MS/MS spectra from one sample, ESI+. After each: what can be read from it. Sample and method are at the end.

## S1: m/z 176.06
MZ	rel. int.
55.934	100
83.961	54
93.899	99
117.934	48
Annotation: Reads as inorganic or metal-containing ion. This scan alone may not settle the call. Confidence 0.78. Observed at 9.8 min.

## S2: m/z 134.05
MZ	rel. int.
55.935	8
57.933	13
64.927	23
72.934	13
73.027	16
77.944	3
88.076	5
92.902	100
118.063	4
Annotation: Reads as inorganic or metal-containing ion. Confidence 0.80. Observed at 9.8 min.

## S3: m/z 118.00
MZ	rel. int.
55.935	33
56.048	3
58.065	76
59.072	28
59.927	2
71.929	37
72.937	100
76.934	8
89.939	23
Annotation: Reads as inorganic or metal-containing ion. Confidence 0.80. Observed at 9.8 min.

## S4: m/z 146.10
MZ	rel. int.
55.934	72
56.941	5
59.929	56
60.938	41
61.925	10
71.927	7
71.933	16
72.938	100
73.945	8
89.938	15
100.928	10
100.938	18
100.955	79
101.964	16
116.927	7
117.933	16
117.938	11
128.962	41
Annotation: Reads as inorganic or metal-containing ion. Confidence 0.80. Observed at 9.8 min.

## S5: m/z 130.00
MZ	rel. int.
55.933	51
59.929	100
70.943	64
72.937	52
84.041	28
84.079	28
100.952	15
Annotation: Reads as inorganic or metal-containing ion. This scan alone may not settle the call. Confidence 0.78. Observed at 9.8 min.

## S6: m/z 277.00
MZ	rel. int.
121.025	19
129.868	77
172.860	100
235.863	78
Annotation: Reads as inorganic or metal-containing ion. This scan alone may not settle the call. Confidence 0.78. Observed at 9.8 min.

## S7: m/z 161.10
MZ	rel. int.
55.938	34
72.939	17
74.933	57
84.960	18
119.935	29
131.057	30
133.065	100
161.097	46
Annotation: Reads as inorganic or metal-containing ion. This scan alone may not settle the call. Confidence 0.78. Observed at 9.8 min.

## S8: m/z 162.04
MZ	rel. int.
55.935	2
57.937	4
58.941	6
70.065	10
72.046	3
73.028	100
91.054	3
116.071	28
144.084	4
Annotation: Not annotated. Observed at 9.8 min.

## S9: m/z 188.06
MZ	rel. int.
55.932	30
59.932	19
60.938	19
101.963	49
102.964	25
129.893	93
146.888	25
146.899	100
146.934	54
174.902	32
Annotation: Reads as inorganic or metal-containing ion. Confidence 0.80. Observed at 9.8 min.

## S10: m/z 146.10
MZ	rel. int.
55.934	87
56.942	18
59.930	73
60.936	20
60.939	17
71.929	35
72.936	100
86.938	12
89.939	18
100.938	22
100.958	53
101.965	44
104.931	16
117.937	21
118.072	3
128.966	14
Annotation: Reads as inorganic or metal-containing ion. Confidence 0.80. Observed at 9.8 min.

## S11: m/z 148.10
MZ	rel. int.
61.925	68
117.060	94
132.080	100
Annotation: Reads as inorganic or metal-containing ion. This scan alone may not settle the call. Confidence 0.78. Observed at 9.8 min.

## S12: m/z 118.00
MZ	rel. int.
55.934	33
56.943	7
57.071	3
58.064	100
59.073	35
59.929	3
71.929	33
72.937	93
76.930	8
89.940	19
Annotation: Reads as inorganic or metal-containing ion. Confidence 0.80. Observed at 9.8 min.

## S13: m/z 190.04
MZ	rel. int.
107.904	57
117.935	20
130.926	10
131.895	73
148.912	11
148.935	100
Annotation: Reads as inorganic or metal-containing ion. Confidence 0.80. Observed at 9.8 min.

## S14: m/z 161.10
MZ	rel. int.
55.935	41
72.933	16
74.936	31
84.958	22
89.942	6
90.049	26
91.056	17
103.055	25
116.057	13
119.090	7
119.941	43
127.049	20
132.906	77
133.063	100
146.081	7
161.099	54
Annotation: Reads as inorganic or metal-containing ion. This scan alone may not settle the call. Confidence 0.78. Observed at 9.8 min.

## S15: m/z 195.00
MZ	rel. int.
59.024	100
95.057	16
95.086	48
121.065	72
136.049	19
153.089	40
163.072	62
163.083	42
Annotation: Unknown. Observed at 9.8 min.

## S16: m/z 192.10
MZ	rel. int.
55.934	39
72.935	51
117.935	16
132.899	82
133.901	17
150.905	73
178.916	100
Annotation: Reads as inorganic or metal-containing ion. This scan alone may not settle the call. Confidence 0.78. Observed at 9.8 min.

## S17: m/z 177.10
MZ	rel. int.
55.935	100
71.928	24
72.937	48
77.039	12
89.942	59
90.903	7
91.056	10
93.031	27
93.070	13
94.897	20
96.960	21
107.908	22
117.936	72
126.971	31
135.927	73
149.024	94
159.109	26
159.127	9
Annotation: Reads as inorganic or metal-containing ion. This scan alone may not settle the call. Confidence 0.78. Observed at 9.8 min.

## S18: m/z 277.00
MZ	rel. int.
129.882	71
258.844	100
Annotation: Reads as inorganic or metal-containing ion. This scan alone may not settle the call. Confidence 0.78. Observed at 9.8 min.

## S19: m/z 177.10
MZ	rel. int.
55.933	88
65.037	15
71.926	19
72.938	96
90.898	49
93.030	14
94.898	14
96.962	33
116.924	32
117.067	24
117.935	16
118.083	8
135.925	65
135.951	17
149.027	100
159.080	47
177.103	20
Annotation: Reads as inorganic or metal-containing ion. This scan alone may not settle the call. Confidence 0.78. Observed at 9.8 min.

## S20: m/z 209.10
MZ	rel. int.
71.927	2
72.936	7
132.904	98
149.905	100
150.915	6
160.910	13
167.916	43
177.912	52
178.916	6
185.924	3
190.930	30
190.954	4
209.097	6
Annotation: Reads as inorganic or metal-containing ion. Confidence 0.80. Observed at 9.8 min.

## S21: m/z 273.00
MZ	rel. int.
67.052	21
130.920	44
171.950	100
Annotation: Reads as inorganic or metal-containing ion. Confidence 0.80. Observed at 9.8 min.

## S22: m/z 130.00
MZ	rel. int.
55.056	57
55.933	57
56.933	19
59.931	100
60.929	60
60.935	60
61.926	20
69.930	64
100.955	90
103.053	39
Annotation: Reads as inorganic or metal-containing ion. This scan alone may not settle the call. Confidence 0.78. Observed at 9.8 min.

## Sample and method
Acquired on: ABI Sciex 5600 TripleTOF
Study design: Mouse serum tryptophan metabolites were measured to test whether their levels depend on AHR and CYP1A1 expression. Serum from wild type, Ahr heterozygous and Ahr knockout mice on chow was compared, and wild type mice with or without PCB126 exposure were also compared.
Run type: standard
This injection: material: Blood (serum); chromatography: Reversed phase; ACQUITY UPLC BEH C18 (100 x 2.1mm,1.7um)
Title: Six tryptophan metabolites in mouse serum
